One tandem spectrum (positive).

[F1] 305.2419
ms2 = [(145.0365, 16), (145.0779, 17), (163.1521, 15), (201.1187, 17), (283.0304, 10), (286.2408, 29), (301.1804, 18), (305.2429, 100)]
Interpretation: The ion is C18H34NaO2+. Another ion of the same compound would help confirm this. Elutes at 94 s.

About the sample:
Mass spectrometer: maXis
Run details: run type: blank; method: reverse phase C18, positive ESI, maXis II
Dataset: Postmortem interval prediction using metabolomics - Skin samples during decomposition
